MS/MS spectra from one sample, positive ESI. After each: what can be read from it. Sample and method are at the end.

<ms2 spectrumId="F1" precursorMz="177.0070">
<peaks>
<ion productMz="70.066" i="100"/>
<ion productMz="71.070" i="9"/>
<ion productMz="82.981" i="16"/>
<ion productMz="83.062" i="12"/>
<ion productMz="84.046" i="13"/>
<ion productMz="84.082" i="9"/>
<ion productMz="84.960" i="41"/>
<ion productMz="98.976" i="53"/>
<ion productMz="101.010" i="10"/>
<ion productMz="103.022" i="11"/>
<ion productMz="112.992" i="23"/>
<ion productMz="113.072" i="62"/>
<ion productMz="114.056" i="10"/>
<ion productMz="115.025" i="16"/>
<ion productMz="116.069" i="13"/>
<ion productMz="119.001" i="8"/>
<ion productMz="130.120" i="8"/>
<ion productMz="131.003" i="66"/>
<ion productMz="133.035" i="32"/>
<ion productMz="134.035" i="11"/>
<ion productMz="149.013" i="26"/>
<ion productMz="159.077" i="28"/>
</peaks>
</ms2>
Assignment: Mass differences fit CO to 149.013, CH2O2 to 131.003, CH2O2 + H2O to 112.992. Small ions: 84.046 C4H6NO+. No confident formula. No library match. Observed at 0.2 min.

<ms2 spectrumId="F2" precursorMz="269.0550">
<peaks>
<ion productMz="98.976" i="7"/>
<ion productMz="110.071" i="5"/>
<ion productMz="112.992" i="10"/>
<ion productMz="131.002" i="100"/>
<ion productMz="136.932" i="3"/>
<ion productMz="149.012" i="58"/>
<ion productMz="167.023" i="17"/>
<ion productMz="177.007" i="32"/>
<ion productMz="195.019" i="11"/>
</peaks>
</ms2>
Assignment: Reads as metal adduct ion. Confidence 0.70. Observed at 0.2 min.

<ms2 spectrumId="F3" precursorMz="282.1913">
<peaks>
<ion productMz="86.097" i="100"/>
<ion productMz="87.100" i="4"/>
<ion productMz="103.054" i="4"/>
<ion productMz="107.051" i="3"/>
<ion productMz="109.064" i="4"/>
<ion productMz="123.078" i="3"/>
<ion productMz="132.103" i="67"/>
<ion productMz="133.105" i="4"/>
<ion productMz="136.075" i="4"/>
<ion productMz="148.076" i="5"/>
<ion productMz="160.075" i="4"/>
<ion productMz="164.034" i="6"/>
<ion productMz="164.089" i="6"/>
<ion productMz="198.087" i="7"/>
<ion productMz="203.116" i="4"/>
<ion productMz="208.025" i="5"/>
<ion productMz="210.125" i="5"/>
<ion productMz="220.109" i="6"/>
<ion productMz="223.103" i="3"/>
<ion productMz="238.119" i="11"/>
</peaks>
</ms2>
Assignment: Small ions: 86.097 C5H12N+. Often a marker: 86.097 (leucine or isoleucine immonium); isomers are possible. Formula candidates: C12H28NO6+, score 0.25. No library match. Observed at 0.4 min.

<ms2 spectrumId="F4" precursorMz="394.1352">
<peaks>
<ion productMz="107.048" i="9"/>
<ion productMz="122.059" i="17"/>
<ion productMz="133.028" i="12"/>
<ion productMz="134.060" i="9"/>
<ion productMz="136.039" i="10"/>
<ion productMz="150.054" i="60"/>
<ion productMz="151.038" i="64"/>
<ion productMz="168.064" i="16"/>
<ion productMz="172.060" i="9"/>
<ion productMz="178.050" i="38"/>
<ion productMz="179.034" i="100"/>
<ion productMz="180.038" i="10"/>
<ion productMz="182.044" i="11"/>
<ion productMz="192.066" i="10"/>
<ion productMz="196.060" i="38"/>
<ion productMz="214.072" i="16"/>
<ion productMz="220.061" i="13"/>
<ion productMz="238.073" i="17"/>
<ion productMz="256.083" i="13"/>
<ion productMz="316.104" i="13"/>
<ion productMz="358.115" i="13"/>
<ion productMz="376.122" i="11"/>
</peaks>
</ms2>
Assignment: [M+H]+ of C15H23NO11; a weak lead is CC(=O)NC1C(O)CC(O)(C(=O)O)OC1C(OC(C)=O)C(O)COC(C)=O or something close to it. Confidence 0.50. Observed at 0.4 min.
Ranked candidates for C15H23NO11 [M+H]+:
  0.37 CC(=O)NC1C(O)CC(O)(C(=O)O)OC1C(OC(C)=O)C(O)COC(C)=O
  0.14 CC(=O)NC1C(O)CC(O)(C(=O)O)OC1C(O)C(COC(C)=O)OC(C)=O
  0.06 CC(=O)NC(C(O)CC(=O)C(=O)O)C(O)C(OC(C)=O)C(O)COC(C)=O
  0.04 CC(=O)NC(C(O)CC(=O)C(=O)O)C(O)C(O)C(COC(C)=O)OC(C)=O
  0.39 none of these
Annotated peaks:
  122.059 = C7H8NO+
  133.028 = C8H5O2+
  134.060 = C8H8NO+
  136.039 = C7H6NO2+
  150.054 = C8H8NO2+
  151.038 = C8H7O3+
  168.064 = C8H10NO3+
  172.060 = C7H10NO4+
  178.050 = C9H8NO3+
  179.034 = C9H7O4+
  182.044 = C8H8NO4+
  192.066 = C10H10NO3+
  196.060 = C9H10NO4+
  214.072 = C9H12NO5+
  256.083 = C11H14NO6+
  316.104 = C13H18NO8+
  358.115 = C15H20NO9+
  376.122 = C15H22NO10+

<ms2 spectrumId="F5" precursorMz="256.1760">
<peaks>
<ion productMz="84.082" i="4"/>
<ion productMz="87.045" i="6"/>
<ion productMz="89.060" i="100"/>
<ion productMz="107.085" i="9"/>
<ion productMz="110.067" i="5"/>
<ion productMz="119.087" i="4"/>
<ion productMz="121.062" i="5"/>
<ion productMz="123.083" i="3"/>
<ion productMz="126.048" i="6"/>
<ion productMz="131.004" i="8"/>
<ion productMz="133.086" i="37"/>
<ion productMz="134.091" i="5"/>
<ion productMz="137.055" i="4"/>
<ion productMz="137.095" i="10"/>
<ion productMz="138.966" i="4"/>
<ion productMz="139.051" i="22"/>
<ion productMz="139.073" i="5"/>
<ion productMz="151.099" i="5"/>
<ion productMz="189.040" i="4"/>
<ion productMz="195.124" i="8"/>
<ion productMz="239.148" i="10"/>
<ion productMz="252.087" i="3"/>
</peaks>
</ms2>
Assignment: Best ion formula, uncertain: C10H26NO6+. Confidence 0.77. Observed at 1.1 min.
Ranked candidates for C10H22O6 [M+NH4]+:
  0.44 pentaethylene glycol, OCCOCCOCCOCCOCCO
  0.56 none of these
Annotated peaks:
  87.045 = C4H7O2+
  89.060 = C4H9O2+
  107.085 = C8H11+
  133.086 = C6H13O3+
  137.095 = C9H13O+
  195.124 = C8H19O5+
  239.148 = C10H23O6+

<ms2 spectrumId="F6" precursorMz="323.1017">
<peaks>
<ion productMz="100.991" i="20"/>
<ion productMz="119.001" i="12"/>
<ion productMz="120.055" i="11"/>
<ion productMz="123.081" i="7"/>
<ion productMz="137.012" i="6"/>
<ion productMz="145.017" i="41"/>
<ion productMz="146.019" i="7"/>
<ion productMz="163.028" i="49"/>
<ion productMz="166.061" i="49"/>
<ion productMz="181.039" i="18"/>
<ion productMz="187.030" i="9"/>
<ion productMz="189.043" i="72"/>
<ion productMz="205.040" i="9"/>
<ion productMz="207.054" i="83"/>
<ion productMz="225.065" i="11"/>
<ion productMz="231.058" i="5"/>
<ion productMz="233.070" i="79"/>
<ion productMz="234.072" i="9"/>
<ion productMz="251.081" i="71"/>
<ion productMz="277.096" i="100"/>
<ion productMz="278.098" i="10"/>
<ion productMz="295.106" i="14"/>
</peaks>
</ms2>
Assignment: Reads as metal adduct ion. Confidence 0.51. Observed at 1.1 min.

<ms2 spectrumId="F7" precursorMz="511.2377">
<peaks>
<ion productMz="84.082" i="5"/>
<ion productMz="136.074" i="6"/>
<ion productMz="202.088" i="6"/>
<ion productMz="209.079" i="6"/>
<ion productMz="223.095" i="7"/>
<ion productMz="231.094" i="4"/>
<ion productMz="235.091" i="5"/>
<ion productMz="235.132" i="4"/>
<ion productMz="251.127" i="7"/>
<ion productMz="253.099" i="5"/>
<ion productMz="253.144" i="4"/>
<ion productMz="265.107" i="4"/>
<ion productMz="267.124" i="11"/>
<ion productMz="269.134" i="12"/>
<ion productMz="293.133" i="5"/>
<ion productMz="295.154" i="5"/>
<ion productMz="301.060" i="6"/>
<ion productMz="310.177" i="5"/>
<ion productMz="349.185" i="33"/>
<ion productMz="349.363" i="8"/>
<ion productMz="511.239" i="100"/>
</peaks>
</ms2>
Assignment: Likely formula C21H36N4O9 ([M+Na]+, ion C21H36N4NaO9+). Another ion of the same compound would help confirm this. Confidence 0.84. Observed at 3.0 min.
Annotated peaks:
  84.082 = C5H10N+
  136.074 = C6H11NNaO+
  202.088 = C12H12NO2+
  511.239 = precursor

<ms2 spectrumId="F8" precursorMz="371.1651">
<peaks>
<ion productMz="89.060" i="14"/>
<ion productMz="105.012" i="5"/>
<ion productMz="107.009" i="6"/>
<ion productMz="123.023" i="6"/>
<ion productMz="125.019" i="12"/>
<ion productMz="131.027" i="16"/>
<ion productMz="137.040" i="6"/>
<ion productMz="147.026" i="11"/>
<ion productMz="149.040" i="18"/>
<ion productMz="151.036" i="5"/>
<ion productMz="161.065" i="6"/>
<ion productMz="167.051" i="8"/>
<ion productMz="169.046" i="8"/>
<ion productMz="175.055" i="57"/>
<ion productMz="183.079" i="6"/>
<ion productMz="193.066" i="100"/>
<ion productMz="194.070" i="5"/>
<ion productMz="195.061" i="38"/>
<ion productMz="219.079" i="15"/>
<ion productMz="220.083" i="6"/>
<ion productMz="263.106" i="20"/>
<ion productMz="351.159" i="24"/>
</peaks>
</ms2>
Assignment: Best ion formula, uncertain: C18H22F2N4NaO+. Another ion of the same compound would help confirm this. Confidence 0.62. Observed at 3.1 min.
Annotated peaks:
  147.026 = C9H4FO+
  151.036 = C9H5F2+
  161.065 = C5H7F2N4+
  193.066 = C14H9O+
  219.079 = C14H12NaO+
  263.106 = C11H14F2N4Na+
  351.159 = C18H21FN4NaO+

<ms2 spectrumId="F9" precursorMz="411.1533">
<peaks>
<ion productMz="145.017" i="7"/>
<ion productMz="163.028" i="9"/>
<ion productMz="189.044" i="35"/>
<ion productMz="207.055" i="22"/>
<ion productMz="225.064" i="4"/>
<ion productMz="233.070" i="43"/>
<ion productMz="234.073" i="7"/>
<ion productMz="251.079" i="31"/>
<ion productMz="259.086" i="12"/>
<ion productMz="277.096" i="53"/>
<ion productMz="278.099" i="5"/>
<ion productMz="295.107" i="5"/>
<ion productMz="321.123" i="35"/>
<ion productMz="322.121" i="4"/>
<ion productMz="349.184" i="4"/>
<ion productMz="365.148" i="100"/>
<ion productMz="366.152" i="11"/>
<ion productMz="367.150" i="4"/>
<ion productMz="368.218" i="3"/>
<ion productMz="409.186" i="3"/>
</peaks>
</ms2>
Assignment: Mass differences fit CH2O2 to 365.148. Formula candidates: C20H24N2NaO6+, score 0.14. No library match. Observed at 3.1 min.

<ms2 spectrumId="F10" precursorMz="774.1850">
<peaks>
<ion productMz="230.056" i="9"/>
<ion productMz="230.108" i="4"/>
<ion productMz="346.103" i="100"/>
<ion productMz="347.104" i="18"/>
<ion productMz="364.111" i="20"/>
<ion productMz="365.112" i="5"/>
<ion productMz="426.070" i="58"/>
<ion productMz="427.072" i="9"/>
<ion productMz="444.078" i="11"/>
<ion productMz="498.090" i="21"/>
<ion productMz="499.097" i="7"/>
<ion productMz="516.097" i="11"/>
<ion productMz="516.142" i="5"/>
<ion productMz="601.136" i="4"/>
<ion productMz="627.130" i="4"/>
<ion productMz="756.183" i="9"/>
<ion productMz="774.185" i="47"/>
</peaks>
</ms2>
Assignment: [M+H]+ of C29H36N5O18P; best candidate, uncertain: CC(OP(=O)(O)OCC(O)C(O)C(O)Cn1c2cc(=O)ccc-2cc2c(O)nc(O)nc21)C(=O)NC(CCC(=O)NC(CCC(=O)O)C(=O)O)C(=O)O. Confidence 0.57. Observed at 3.2 min.
Ranked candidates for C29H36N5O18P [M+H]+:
  0.57 CC(OP(=O)(O)OCC(O)C(O)C(O)Cn1c2cc(=O)ccc-2cc2c(O)nc(O)nc21)C(=O)NC(CCC(=O)NC(CCC(=O)O)C(=O)O)C(=O)O
  0.43 none of these
Annotated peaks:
  756.183 = C29H35N5O17P+
  774.185 = precursor

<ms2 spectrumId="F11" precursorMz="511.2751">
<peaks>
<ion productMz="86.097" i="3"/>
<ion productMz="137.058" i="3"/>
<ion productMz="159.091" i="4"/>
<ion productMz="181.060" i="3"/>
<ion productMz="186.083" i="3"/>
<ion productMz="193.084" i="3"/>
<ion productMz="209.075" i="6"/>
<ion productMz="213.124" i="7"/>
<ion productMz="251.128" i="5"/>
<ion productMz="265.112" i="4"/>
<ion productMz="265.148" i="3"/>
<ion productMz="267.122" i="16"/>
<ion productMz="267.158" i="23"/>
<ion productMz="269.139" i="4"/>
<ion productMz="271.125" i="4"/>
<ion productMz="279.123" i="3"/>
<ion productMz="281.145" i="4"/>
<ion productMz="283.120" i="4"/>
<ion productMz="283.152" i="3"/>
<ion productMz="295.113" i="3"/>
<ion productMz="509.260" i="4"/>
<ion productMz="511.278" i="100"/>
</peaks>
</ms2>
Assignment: Small ions: 86.097 C5H12N+. No confident formula. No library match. Observed at 3.6 min.

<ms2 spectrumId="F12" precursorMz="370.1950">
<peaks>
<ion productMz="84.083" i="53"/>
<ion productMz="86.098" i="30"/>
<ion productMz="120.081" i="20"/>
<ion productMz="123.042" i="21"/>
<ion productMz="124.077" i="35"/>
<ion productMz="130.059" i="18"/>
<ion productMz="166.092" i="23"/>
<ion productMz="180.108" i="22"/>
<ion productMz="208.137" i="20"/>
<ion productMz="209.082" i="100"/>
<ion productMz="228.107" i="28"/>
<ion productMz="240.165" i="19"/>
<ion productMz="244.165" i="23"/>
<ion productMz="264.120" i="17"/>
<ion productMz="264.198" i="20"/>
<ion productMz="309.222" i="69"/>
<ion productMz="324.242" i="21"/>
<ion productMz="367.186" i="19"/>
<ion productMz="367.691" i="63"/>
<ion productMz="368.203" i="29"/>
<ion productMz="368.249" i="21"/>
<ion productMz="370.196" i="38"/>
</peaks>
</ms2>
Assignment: Small ions: 120.081 C8H10N+, 86.098 C5H12N+. Often a marker: 120.081 (phenylalanine immonium), 86.098 (leucine or isoleucine immonium); isomers are possible. No confident formula. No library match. Observed at 3.8 min.

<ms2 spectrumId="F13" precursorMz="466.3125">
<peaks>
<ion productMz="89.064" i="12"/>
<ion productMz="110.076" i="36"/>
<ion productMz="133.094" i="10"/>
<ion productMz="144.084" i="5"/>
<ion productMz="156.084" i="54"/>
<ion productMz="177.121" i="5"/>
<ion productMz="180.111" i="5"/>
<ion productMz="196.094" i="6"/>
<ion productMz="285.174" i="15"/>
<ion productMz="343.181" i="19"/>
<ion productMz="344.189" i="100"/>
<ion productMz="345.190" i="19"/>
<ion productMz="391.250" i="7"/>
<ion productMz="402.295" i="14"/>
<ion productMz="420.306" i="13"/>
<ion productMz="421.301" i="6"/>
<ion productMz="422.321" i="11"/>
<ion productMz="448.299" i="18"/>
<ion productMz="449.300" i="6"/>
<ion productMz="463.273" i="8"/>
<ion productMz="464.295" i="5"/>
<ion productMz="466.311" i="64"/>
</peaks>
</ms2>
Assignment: Mass differences fit CO2 to 422.321, CH2O2 to 420.306, CH2O2 + H2O to 402.295. No confident formula. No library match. Observed at 4.3 min.

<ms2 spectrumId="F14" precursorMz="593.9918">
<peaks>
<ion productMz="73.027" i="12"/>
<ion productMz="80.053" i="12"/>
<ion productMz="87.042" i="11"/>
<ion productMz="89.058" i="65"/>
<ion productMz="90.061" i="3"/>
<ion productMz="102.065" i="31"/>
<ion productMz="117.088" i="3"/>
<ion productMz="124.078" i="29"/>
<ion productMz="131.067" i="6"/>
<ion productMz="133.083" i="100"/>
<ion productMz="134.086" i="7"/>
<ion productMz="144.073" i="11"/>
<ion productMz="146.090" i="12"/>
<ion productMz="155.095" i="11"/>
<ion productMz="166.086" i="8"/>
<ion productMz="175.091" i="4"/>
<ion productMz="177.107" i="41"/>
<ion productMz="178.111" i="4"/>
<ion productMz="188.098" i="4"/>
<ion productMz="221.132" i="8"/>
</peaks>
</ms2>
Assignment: Small ions: 124.078 C7H10NO+, 102.065 C3H8N3O+, 73.027 C3H5O2+. No confident formula. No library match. Observed at 5.0 min.

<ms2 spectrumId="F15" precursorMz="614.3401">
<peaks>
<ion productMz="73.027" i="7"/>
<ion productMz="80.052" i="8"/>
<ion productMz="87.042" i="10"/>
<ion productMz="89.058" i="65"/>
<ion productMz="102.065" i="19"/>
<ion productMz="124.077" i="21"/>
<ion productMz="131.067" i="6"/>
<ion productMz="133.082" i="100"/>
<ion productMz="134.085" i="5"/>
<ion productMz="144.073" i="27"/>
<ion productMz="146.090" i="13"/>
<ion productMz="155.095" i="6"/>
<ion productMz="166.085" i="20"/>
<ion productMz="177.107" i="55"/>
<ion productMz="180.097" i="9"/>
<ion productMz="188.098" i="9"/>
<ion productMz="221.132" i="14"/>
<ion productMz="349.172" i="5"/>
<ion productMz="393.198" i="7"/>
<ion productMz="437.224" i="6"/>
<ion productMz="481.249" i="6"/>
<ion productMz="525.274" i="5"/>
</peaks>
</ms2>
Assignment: Small ions: 102.065 C3H8N3O+, 73.027 C3H5O2+. No confident formula. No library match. Observed at 5.0 min.

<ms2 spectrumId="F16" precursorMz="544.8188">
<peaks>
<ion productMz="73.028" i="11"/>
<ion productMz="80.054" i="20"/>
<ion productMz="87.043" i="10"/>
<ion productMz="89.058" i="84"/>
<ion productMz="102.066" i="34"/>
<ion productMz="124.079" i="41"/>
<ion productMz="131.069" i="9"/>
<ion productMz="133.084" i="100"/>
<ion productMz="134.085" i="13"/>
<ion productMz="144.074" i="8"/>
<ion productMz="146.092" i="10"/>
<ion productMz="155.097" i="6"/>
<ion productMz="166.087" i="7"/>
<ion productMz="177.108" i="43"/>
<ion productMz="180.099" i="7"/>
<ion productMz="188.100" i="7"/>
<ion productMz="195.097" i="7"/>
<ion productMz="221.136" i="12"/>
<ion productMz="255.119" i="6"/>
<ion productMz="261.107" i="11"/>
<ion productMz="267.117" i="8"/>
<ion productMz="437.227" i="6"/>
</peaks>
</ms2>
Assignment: Small ions: 89.058 C4H9O2+, 87.043 C4H7O2+, 73.028 C3H5O2+. Often a marker: 89.058 (polyethylene glycol unit); isomers are possible. No confident formula. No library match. Observed at 5.1 min.

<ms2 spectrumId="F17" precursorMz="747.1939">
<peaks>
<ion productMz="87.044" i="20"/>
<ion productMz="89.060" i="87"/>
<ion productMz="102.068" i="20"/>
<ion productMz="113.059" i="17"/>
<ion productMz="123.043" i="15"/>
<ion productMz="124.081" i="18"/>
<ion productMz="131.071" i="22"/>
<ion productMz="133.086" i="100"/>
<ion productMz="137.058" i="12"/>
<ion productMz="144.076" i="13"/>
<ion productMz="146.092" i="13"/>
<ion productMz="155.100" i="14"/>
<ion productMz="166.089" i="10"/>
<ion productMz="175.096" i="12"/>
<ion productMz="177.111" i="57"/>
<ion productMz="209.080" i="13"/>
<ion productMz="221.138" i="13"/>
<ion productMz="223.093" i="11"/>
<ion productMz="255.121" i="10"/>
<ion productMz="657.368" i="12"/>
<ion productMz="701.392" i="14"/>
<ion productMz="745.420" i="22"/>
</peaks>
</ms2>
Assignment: Small ions: 144.076 C5H10N3O2+, 89.060 C4H9O2+, 87.044 C4H7O2+. Often a marker: 89.060 (polyethylene glycol unit); isomers are possible. No confident formula. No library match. Observed at 5.2 min.

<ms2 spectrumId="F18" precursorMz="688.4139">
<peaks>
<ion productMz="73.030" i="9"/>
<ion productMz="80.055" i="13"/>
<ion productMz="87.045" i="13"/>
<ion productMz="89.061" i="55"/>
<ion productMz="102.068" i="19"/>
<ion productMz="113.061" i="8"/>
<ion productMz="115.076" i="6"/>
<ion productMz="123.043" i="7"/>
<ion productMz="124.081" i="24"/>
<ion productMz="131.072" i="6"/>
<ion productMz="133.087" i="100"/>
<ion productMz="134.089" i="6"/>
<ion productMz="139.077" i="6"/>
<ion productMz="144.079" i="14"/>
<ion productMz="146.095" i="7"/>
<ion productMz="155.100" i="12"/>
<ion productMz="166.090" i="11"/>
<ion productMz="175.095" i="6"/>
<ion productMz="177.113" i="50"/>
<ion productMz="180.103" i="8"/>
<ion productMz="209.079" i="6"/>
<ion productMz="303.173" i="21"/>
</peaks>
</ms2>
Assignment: Small ions: 89.061 C4H9O2+, 87.045 C4H7O2+, 73.030 C3H5O2+. Often a marker: 89.061 (polyethylene glycol unit); isomers are possible. No confident formula. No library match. Observed at 5.3 min.

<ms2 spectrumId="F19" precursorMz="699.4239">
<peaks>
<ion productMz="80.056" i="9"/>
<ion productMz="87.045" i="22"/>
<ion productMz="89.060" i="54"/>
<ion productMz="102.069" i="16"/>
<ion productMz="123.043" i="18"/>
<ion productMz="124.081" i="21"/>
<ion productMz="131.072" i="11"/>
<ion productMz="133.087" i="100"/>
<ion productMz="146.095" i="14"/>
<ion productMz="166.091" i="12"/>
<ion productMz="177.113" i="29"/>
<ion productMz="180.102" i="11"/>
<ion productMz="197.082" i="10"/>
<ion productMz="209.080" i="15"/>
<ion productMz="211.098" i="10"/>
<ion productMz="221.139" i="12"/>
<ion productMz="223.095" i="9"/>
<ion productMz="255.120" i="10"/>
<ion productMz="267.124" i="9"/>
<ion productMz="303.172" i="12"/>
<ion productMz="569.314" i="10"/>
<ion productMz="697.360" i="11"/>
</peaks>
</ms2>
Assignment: Small ions: 89.060 C4H9O2+, 87.045 C4H7O2+. Often a marker: 89.060 (polyethylene glycol unit); isomers are possible. No confident formula. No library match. Observed at 5.3 min.

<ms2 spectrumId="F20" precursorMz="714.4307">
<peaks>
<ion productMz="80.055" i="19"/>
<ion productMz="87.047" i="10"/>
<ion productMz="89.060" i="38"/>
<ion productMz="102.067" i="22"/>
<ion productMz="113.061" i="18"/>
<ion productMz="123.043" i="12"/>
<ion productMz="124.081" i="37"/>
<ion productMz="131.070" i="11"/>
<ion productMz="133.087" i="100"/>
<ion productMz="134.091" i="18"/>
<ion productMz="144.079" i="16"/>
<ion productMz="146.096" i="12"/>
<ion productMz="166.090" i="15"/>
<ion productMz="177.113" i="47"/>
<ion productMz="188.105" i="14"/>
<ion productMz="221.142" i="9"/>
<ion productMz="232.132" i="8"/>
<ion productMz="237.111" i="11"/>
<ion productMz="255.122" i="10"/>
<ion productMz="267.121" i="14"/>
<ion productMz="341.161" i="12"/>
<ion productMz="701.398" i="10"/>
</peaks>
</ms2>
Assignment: Small ions: 89.060 C4H9O2+. Often a marker: 89.060 (polyethylene glycol unit); isomers are possible. No confident formula. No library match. Observed at 5.3 min.

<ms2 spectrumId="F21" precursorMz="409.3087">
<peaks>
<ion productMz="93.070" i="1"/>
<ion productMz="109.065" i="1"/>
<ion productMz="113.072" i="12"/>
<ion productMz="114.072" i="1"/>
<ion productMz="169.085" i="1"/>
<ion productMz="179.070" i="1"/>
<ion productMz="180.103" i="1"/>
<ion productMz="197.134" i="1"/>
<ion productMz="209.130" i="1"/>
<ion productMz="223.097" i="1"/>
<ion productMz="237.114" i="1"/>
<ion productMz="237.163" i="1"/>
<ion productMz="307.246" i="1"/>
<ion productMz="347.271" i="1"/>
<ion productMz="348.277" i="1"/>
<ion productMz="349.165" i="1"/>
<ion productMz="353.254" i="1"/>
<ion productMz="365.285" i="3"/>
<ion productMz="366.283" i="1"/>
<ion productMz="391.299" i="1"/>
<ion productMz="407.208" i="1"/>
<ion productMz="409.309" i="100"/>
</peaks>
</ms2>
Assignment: Small ions: 113.072 C5H9N2O+. Formula candidates: C23H41N2O4+, score 0.27. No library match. Observed at 5.4 min.

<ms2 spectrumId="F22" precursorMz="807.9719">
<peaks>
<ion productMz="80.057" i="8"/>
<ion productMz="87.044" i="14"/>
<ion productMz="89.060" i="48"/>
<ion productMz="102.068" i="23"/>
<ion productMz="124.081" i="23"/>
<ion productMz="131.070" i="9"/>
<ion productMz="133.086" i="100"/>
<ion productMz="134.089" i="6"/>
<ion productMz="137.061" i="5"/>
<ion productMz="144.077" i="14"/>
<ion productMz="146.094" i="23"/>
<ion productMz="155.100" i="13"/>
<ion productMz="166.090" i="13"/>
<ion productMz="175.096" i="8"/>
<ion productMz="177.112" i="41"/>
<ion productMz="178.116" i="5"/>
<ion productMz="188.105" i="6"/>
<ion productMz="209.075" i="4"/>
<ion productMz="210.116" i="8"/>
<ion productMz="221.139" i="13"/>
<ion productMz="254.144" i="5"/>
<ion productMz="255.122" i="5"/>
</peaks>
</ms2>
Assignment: Small ions: 89.060 C4H9O2+, 87.044 C4H7O2+. Often a marker: 89.060 (polyethylene glycol unit); isomers are possible. No confident formula. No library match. Observed at 5.4 min.

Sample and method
Organism: Homo sapiens
Acquired on: maXis
Material: feces (swab extract)
Method: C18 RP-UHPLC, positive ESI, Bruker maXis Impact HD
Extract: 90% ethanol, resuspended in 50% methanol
Data set: feeding study
